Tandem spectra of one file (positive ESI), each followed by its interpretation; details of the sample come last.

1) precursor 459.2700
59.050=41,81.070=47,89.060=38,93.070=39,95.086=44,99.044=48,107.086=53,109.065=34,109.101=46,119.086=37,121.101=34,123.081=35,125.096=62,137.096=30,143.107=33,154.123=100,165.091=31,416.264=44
Likely formula C22H38N2O8 ([M+H]+, ion C22H39N2O8+). A better scan would help confirm this. Estimated probability 0.87. It comes off at 2.8 min.
Assigned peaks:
- 416.264: C21H38NO7+ (loss of HNCO)
- 165.091: C10H13O2+
- 154.123: C9H16NO+
- 143.107: C8H15O2+
- 137.096: C9H13O+
- 125.096: C8H13O+
- 123.081: C8H11O+
- 121.101: C9H13+
- 119.086: C9H11+
- 109.101: C8H13+
- 109.065: C7H9O+
- 107.086: C8H11+
- 99.044: C5H7O2+
- 95.086: C7H11+
- 93.070: C7H9+
- 89.060: C4H9O2+
- 81.070: C6H9+
- 59.050: C3H7O+

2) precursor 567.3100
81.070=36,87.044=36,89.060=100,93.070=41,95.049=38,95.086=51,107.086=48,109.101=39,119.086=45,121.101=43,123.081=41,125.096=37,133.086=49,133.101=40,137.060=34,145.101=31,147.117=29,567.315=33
By mass alone: 147.117 C11H15+, 145.101 C11H13+, 133.101 C10H13+, 121.101 C9H13+, 119.086 C9H11+, 109.101 C8H13+, 107.086 C8H11+, 95.086 C7H11+, 93.070 C7H9+, 89.060 C4H9O2+, 87.044 C4H7O2+, 81.070 C6H9+. Possible markers: 89.060 (polyethylene glycol unit). No formula scored well. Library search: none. It comes off at 2.8 min.

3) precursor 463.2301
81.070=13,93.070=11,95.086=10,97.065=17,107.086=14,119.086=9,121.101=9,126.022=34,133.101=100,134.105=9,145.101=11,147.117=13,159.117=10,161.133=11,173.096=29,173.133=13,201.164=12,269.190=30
Likely formula C25H34O8 ([M+H]+, ion C25H35O8+). Estimated probability 0.88. It comes off at 2.8 min.
Ranked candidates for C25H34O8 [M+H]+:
- 6-dehydrotestosterone 17-glucosiduronic acid, CC12CCC(=O)C=C1C=CC1C2CCC2(C)C(OC3OC(C(=O)O)C(O)C(O)C3O)CCC12, p=0.47
- CC(=O)OC1CCC2C3CCC4=CC(=O)CCC4(C)C3C(OC(=O)CCOC(=O)O)CC12C, p=0.05
- CC12CCC3C(CC=C4C=C(OC5OC(C(=O)O)C(O)C(O)C5O)CCC43C)C1CCC2=O, p=0.04
- none of these, p=0.44
Assigned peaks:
- 269.190: C19H25O+ (loss of C6H10O7)
- 201.164: C15H21+
- 173.133: C13H17+
- 173.096: C12H13O+
- 161.133: C12H17+
- 159.117: C12H15+
- 147.117: C11H15+
- 145.101: C11H13+
- 133.101: C10H13+
- 121.101: C9H13+
- 119.086: C9H11+
- 107.086: C8H11+
- 97.065: C6H9O+
- 95.086: C7H11+
- 93.070: C7H9+
- 81.070: C6H9+

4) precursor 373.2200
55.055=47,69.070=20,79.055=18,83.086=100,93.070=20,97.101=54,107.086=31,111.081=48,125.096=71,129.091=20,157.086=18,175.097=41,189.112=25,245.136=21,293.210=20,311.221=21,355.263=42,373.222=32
Likely formula C19H32O7 ([M+H]+, ion C19H33O7+). Estimated probability 0.70. It comes off at 2.8 min.
Assigned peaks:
- 373.222: precursor
- 311.221: C18H31O4+ (loss of CH2O3)
- 293.210: C18H29O3+ (loss of CH4O4)
- 189.112: C9H17O4+ (loss of C10H16O3)
- 175.097: C8H15O4+ (loss of C11H18O3)
- 157.086: C8H13O3+
- 129.091: C7H13O2+
- 125.096: C8H13O+
- 111.081: C7H11O+
- 107.086: C8H11+
- 97.101: C7H13+
- 93.070: C7H9+
- 83.086: C6H11+
- 79.055: C6H7+
- 69.070: C5H9+
- 55.055: C4H7+

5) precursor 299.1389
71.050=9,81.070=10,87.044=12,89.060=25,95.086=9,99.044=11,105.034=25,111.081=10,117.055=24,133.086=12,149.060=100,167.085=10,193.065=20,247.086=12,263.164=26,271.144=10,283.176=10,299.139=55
Ion formula probably C17H19N2O3+. A better scan would help confirm this. Estimated probability 0.67. It comes off at 2.8 min.
Assigned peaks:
- 299.139: precursor
- 271.144: C16H19N2O2+ (loss of CO)
- 247.086: C16H11N2O+ (loss of CH8O2)
- 193.065: C14H9O+ (loss of C3H10N2O2)
- 167.085: C13H11+ (loss of C4H8N2O3)
- 149.060: C9H9O2+ (loss of C8H10N2O)
- 117.055: C5H9O3+ (loss of C12H10N2)
- 111.081: C7H11O+ (loss of C10H8N2O2)
- 105.034: C7H5O+ (loss of C10H14N2O2)
- 99.044: C5H7O2+
- 95.086: C7H11+
- 87.044: C4H7O2+
- 81.070: C6H9+
- 71.050: C4H7O+

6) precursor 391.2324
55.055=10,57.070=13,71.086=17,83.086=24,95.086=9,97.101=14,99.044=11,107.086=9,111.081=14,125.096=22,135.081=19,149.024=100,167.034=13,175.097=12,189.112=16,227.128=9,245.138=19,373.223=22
Ion formula probably C19H35O8+. It comes off at 2.8 min.
Assigned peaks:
- 373.223: C19H33O7+ (loss of H2O)
- 245.138: C12H21O5+ (loss of C7H14O3)
- 227.128: C12H19O4+ (loss of C7H16O4)
- 189.112: C9H17O4+
- 175.097: C8H15O4+
- 167.034: C8H7O4+
- 149.024: C8H5O3+
- 135.081: C9H11O+
- 125.096: C8H13O+
- 111.081: C7H11O+
- 107.086: C8H11+
- 99.044: C5H7O2+
- 97.101: C7H13+
- 95.086: C7H11+
- 83.086: C6H11+
- 71.086: C5H11+
- 57.070: C4H9+
- 55.055: C4H7+

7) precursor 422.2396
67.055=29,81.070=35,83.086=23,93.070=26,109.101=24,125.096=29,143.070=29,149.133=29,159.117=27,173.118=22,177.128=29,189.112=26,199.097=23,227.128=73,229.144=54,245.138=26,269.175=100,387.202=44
Ion formula probably C19H36NO9+. It comes off at 2.8 min.
Assigned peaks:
- 387.202: C19H31O8+ (loss of H2O + NH3)
- 269.175: C15H25O4+ (loss of C4H11NO5)
- 245.138: C12H21O5+ (loss of C7H15NO4)
- 229.144: C12H21O4+ (loss of C7H15NO5)
- 227.128: C12H19O4+ (loss of C7H17NO5)
- 199.097: C10H15O4+
- 189.112: C9H17O4+
- 177.128: C12H17O+
- 173.118: C9H17O3+
- 159.117: C12H15+
- 149.133: C11H17+
- 143.070: C7H11O3+
- 125.096: C8H13O+
- 109.101: C8H13+
- 93.070: C7H9+
- 83.086: C6H11+
- 81.070: C6H9+
- 67.055: C5H7+

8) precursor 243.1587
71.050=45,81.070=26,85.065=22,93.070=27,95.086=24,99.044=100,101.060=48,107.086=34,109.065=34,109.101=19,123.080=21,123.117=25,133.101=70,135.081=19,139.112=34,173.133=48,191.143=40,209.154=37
Likely formula C13H22O4 ([M+H]+, ion C13H23O4+). Estimated probability 0.89. It comes off at 2.8 min.
Assigned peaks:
- 139.112: C9H15O+ (loss of C4H8O3)
- 133.101: C10H13+ (loss of C3H10O4)
- 123.117: C9H15+ (loss of C4H8O4)
- 123.080: C8H11O+ (loss of C5H12O3)
- 109.101: C8H13+ (loss of C5H10O4)
- 109.065: C7H9O+ (loss of C6H14O3)
- 107.086: C8H11+ (loss of C5H12O4)
- 101.060: C5H9O2+ (loss of C8H14O2)
- 99.044: C5H7O2+ (loss of C8H16O2)
- 95.086: C7H11+ (loss of C6H12O4)
- 93.070: C7H9+ (loss of C6H14O4)
- 85.065: C5H9O+ (loss of C8H14O3)
- 81.070: C6H9+ (loss of C7H14O4)
- 71.050: C4H7O+ (loss of C9H16O3)

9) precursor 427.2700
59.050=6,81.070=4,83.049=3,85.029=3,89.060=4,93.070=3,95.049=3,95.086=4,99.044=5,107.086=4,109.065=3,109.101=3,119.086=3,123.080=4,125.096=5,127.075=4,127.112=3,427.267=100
Ion formula probably C21H40NaO7+. This ion alone may not settle the call. Estimated probability 0.62. It comes off at 2.8 min.
Assigned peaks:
- 427.267: precursor
- 127.112: C8H15O+
- 127.075: C7H11O2+
- 125.096: C8H13O+
- 123.080: C8H11O+
- 119.086: C9H11+
- 109.101: C8H13+
- 109.065: C7H9O+
- 107.086: C8H11+
- 99.044: C5H7O2+
- 95.086: C7H11+
- 95.049: C6H7O+
- 93.070: C7H9+
- 89.060: C4H9O2+
- 85.029: C4H5O2+
- 83.049: C5H7O+
- 81.070: C6H9+
- 59.050: C3H7O+

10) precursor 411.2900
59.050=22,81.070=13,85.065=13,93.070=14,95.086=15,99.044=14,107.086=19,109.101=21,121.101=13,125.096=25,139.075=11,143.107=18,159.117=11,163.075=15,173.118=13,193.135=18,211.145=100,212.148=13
Ion formula C27H39O3+; adduct and structure open. A better scan would help confirm this. Estimated probability 0.95. It comes off at 2.7 min.
Ranked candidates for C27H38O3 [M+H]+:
- C=C1C(=CC=C2CCCC3(C)C2CCC3C(C)C=CC(=O)C2CC2)CC(O)CC1O, p=0.06
- C=C1CCC(O)CC1=CC=C1CCCC2(C)C1CCC2C(C)C1C=C(C2CC2)OO1, p=0.03
- C=C1C(=CC=C2CCCC3(C)C(C(C)CC#CC(C)(C)O)=CCC23)CC(O)CC1O, p=0.03
- none of these, p=0.88
Assigned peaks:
- 173.118: C9H17O3+
- 163.075: C10H11O2+
- 159.117: C12H15+
- 143.107: C8H15O2+
- 139.075: C8H11O2+
- 125.096: C8H13O+
- 121.101: C9H13+
- 109.101: C8H13+
- 107.086: C8H11+
- 99.044: C5H7O2+
- 95.086: C7H11+
- 93.070: C7H9+
- 85.065: C5H9O+
- 81.070: C6H9+
- 59.050: C3H7O+

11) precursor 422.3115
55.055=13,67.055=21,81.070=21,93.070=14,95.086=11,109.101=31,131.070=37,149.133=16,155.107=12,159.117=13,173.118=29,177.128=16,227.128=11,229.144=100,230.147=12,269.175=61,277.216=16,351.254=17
Likely the lipid MG 18:1;O3 (C21H40O7, [M+NH4]+). Estimated probability 0.73. It comes off at 2.8 min.
Assigned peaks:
- 351.254: C21H35O4+ (loss of H9NO3)
- 277.216: C18H29O2+ (loss of C3H15NO5)
- 229.144: C12H21O4+ (loss of C9H23NO3)
- 227.128: C12H19O4+ (loss of C9H25NO3)
- 177.128: C12H17O+
- 173.118: C9H17O3+
- 159.117: C12H15+
- 155.107: C9H15O2+
- 149.133: C11H17+
- 131.070: C6H11O3+
- 109.101: C8H13+
- 95.086: C7H11+
- 93.070: C7H9+
- 81.070: C6H9+
- 67.055: C5H7+
- 55.055: C4H7+

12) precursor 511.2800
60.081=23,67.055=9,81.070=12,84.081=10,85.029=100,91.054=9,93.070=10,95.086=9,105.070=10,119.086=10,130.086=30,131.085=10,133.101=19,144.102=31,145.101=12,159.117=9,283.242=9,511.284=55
By mass alone: 159.117 C12H15+, 145.101 C11H13+, 133.101 C10H13+, 131.085 C10H11+, 119.086 C9H11+, 105.070 C8H9+, 95.086 C7H11+, 93.070 C7H9+, 91.054 C7H7+, 85.029 C4H5O2+, 84.081 C5H10N+, 81.070 C6H9+, 67.055 C5H7+, 60.081 C3H10N+. Possible markers: 85.029 (the acylcarnitine marker). Ranked ion formulas (unconfirmed): C29H39N2O6+ (100% of fragment height). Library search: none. It comes off at 2.7 min.

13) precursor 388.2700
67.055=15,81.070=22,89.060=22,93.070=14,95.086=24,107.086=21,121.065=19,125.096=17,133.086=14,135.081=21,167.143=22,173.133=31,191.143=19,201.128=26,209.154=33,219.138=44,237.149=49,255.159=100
Likely formula C20H34O6 ([M+NH4]+, ion C20H38NO6+). A better scan would help confirm this. Estimated probability 0.78. It comes off at 2.8 min.
Assigned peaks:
- 255.159: C14H23O4+ (loss of C6H15NO2)
- 209.154: C13H21O2+ (loss of C7H17NO4)
- 201.128: C14H17O+ (loss of C6H21NO5)
- 191.143: C13H19O+ (loss of C7H19NO5)
- 173.133: C13H17+
- 167.143: C11H19O+
- 135.081: C9H11O+
- 133.086: C6H13O3+
- 125.096: C8H13O+
- 121.065: C8H9O+
- 107.086: C8H11+
- 95.086: C7H11+
- 93.070: C7H9+
- 89.060: C4H9O2+
- 81.070: C6H9+
- 67.055: C5H7+

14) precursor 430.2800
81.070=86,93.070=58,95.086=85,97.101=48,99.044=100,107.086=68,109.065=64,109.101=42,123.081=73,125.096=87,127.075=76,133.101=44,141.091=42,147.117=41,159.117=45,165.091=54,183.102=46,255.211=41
Likely formula C22H36O7 ([M+NH4]+, ion C22H40NO7+). Estimated probability 0.88. It comes off at 2.7 min.
Assigned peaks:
- 255.211: C19H27+ (loss of C3H13NO7)
- 183.102: C10H15O3+
- 165.091: C10H13O2+
- 159.117: C12H15+
- 147.117: C11H15+
- 141.091: C8H13O2+
- 133.101: C10H13+
- 127.075: C7H11O2+
- 125.096: C8H13O+
- 123.081: C8H11O+
- 109.101: C8H13+
- 109.065: C7H9O+
- 107.086: C8H11+
- 99.044: C5H7O2+
- 97.101: C7H13+
- 95.086: C7H11+
- 93.070: C7H9+
- 81.070: C6H9+

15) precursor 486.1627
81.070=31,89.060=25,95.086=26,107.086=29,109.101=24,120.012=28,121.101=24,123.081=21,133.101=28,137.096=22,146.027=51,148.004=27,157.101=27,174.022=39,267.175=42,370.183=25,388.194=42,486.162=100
By mass alone: 157.101 C12H13+, 133.101 C10H13+, 121.101 C9H13+, 109.101 C8H13+, 107.086 C8H11+, 95.086 C7H11+, 89.060 C4H9O2+, 81.070 C6H9+. Possible markers: 89.060 (polyethylene glycol unit). No formula scored well. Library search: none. It comes off at 2.8 min.

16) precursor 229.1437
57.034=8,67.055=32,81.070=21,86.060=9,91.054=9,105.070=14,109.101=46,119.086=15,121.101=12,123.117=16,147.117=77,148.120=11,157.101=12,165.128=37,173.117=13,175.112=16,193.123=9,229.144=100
A weak lead: FA 12:2;O2, C12H20O4, [M+H]+. Estimated probability 0.68. It comes off at 2.8 min.
Assigned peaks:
- 229.144: precursor
- 193.123: C12H17O2+ (loss of 2 H2O)
- 175.112: C12H15O+ (loss of 3 H2O)
- 173.117: C9H17O3+ (loss of C3H4O)
- 165.128: C11H17O+ (loss of CH2O2 + H2O)
- 157.101: C12H13+ (loss of H8O4)
- 147.117: C11H15+ (loss of CH6O4)
- 123.117: C9H15+ (loss of C3H6O4)
- 121.101: C9H13+ (loss of C3H8O4)
- 119.086: C9H11+ (loss of C3H10O4)
- 109.101: C8H13+ (loss of C4H8O4)
- 105.070: C8H9+ (loss of C4H12O4)
- 91.054: C7H7+ (loss of C5H14O4)
- 81.070: C6H9+ (loss of C6H12O4)
- 67.055: C5H7+ (loss of C7H14O4)
- 57.034: C3H5O+ (loss of C9H16O3)

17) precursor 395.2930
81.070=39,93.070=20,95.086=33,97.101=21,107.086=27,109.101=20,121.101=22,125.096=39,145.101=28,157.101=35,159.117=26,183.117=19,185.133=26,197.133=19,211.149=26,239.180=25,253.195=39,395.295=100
Ion formula probably C27H39O2+. A better scan would help confirm this. Estimated probability 0.88. It comes off at 2.8 min.
Assigned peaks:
- 395.295: precursor
- 253.195: C19H25+ (loss of C8H14O2)
- 239.180: C18H23+ (loss of C9H16O2)
- 211.149: C16H19+ (loss of C11H20O2)
- 197.133: C15H17+ (loss of C12H22O2)
- 185.133: C14H17+
- 183.117: C14H15+
- 159.117: C12H15+
- 157.101: C12H13+
- 145.101: C11H13+
- 125.096: C8H13O+
- 121.101: C9H13+
- 109.101: C8H13+
- 107.086: C8H11+
- 97.101: C7H13+
- 95.086: C7H11+
- 93.070: C7H9+
- 81.070: C6H9+

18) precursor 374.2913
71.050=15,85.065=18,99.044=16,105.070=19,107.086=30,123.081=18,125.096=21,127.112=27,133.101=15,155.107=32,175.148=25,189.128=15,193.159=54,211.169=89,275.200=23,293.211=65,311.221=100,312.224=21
Likely formula C20H36O5 ([M+NH4]+, ion C20H40NO5+). A better scan would help confirm this. Estimated probability 0.81. It comes off at 2.7 min.
Assigned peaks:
- 311.221: C18H31O4+ (loss of C2H9NO)
- 293.211: C18H29O3+ (loss of C2H11NO2)
- 275.200: C18H27O2+ (loss of C2H13NO3)
- 211.169: C13H23O2+ (loss of C7H17NO3)
- 193.159: C13H21O+ (loss of C7H19NO4)
- 189.128: C13H17O+ (loss of C7H23NO4)
- 175.148: C13H19+ (loss of C7H21NO5)
- 155.107: C9H15O2+
- 133.101: C10H13+
- 127.112: C8H15O+
- 125.096: C8H13O+
- 123.081: C8H11O+
- 107.086: C8H11+
- 105.070: C8H9+
- 99.044: C5H7O2+
- 85.065: C5H9O+
- 71.050: C4H7O+

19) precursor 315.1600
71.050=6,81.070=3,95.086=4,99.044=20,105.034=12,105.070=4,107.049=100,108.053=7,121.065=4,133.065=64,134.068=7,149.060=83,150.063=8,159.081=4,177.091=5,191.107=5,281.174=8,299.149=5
[M+H]+ of C19H22O4; probably Platyphyllonol, O=C(CCc1ccc(O)cc1)CC(O)CCc1ccc(O)cc1 or a near isomer. Estimated probability 0.79. It comes off at 2.7 min.
Ranked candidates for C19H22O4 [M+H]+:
- Platyphyllonol, O=C(CCc1ccc(O)cc1)CC(O)CCc1ccc(O)cc1, p=0.38
- none of these, p=0.62
Assigned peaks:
- 191.107: C12H15O2+ (loss of C7H8O2)
- 177.091: C11H13O2+ (loss of C8H10O2)
- 159.081: C11H11O+ (loss of C8H12O3)
- 149.060: C9H9O2+ (loss of C10H14O2)
- 133.065: C9H9O+ (loss of C10H14O3)
- 107.049: C7H7O+
- 105.034: C7H5O+
- 99.044: C5H7O2+
- 95.086: C7H11+
- 71.050: C4H7O+

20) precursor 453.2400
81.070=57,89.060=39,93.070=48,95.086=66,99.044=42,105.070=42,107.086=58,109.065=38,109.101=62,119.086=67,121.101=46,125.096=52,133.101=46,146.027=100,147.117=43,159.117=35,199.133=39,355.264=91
Precursor loses H3PO4 to 355.264. By mass alone: 159.117 C12H15+, 147.117 C11H15+, 133.101 C10H13+, 121.101 C9H13+, 119.086 C9H11+, 109.101 C8H13+, 107.086 C8H11+, 105.070 C8H9+, 95.086 C7H11+, 93.070 C7H9+, 89.060 C4H9O2+, 81.070 C6H9+. Possible markers: 89.060 (polyethylene glycol unit). Ranked ion formulas (unconfirmed): C24H38O6P+ (100% of fragment height). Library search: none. It comes off at 2.8 min.

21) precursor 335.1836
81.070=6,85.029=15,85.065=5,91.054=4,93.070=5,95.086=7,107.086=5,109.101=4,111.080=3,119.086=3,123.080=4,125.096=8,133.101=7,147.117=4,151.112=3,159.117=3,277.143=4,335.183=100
Likely formula C17H28O5 ([M+Na]+, ion C17H28NaO5+). Estimated probability 0.74. It comes off at 2.8 min.
Ranked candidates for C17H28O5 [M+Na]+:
- Arteether, CCOC1OC2OC3(C)CCC4C(C)CCC(C1C)C24OO3, p=0.09
- C=CCC1(C)C2OC(C)(C)OC2OC1(C)C1COC(C)(C)O1, p=0.06
- none of these, p=0.85
Assigned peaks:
- 335.183: precursor
- 159.117: C12H15+ (loss of C5H13NaO5)
- 151.112: C10H15O+ (loss of C7H13NaO4)
- 147.117: C11H15+ (loss of C6H13NaO5)
- 133.101: C10H13+
- 125.096: C8H13O+
- 123.080: C8H11O+
- 119.086: C9H11+
- 111.080: C7H11O+
- 109.101: C8H13+
- 107.086: C8H11+
- 95.086: C7H11+
- 93.070: C7H9+
- 91.054: C7H7+
- 85.065: C5H9O+
- 85.029: C4H5O2+
- 81.070: C6H9+

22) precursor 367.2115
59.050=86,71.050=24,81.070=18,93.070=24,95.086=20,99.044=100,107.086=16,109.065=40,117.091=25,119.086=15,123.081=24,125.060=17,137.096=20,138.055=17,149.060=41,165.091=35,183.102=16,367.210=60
Likely formula C20H30O6 ([M+H]+, ion C20H31O6+). A better scan would help confirm this. Estimated probability 0.76. It comes off at 2.7 min.
Assigned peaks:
- 367.210: precursor
- 183.102: C10H15O3+ (loss of C10H16O3)
- 165.091: C10H13O2+
- 149.060: C9H9O2+
- 137.096: C9H13O+
- 125.060: C7H9O2+
- 123.081: C8H11O+
- 119.086: C9H11+
- 117.091: C6H13O2+
- 109.065: C7H9O+
- 107.086: C8H11+
- 99.044: C5H7O2+
- 95.086: C7H11+
- 93.070: C7H9+
- 81.070: C6H9+
- 71.050: C4H7O+
- 59.050: C3H7O+

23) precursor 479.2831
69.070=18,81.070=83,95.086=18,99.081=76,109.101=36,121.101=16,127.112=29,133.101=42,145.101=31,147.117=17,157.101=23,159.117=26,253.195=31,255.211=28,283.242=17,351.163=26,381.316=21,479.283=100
Ion formula probably C27H43O5S+. Estimated probability 0.56. It comes off at 2.8 min.
Assigned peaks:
- 479.283: precursor
- 381.316: C27H41O+ (loss of H2O4S)
- 351.163: C19H27O4S+ (loss of C8H16O)
- 283.242: C21H31+ (loss of C6H12O5S)
- 255.211: C19H27+
- 253.195: C19H25+
- 159.117: C12H15+
- 157.101: C12H13+
- 147.117: C11H15+
- 145.101: C11H13+
- 133.101: C10H13+
- 127.112: C8H15O+
- 121.101: C9H13+
- 109.101: C8H13+
- 99.081: C6H11O+
- 95.086: C7H11+
- 81.070: C6H9+
- 69.070: C5H9+

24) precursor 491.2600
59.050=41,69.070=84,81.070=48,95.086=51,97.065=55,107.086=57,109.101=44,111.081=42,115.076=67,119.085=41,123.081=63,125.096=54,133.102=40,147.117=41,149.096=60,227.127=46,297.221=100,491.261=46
Likely formula C25H40O8 ([M+Na]+, ion C25H40NaO8+). A better scan would help confirm this. Estimated probability 0.72. It comes off at 2.8 min.
Assigned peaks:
- 491.261: precursor
- 149.096: C10H13O+
- 147.117: C11H15+
- 133.102: C10H13+
- 125.096: C8H13O+
- 123.081: C8H11O+
- 119.085: C9H11+
- 115.076: C6H11O2+
- 111.081: C7H11O+
- 109.101: C8H13+
- 107.086: C8H11+
- 97.065: C6H9O+
- 95.086: C7H11+
- 81.070: C6H9+
- 69.070: C5H9+
- 59.050: C3H7O+

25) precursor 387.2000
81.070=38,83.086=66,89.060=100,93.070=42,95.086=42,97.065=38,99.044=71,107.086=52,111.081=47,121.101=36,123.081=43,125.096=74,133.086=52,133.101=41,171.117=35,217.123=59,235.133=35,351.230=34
Ion formula probably C19H31O8+. A better scan would help confirm this. Estimated probability 0.71. It comes off at 2.8 min.
Assigned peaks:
- 235.133: C14H19O3+ (loss of C5H12O5)
- 171.117: C13H15+
- 133.101: C10H13+
- 133.086: C6H13O3+
- 125.096: C8H13O+
- 123.081: C8H11O+
- 121.101: C9H13+
- 111.081: C7H11O+
- 107.086: C8H11+
- 99.044: C5H7O2+
- 97.065: C6H9O+
- 95.086: C7H11+
- 93.070: C7H9+
- 89.060: C4H9O2+
- 83.086: C6H11+
- 81.070: C6H9+

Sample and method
Organism or sample type: Homo sapiens
Instrument: Q Exactive
Sample: time: day 4; material: feces; extract: ethanol-water (9:1); method: C18 reverse phase, positive ESI, Q Exactive
Keywords: SEED, untargeted metabolomics, fecal
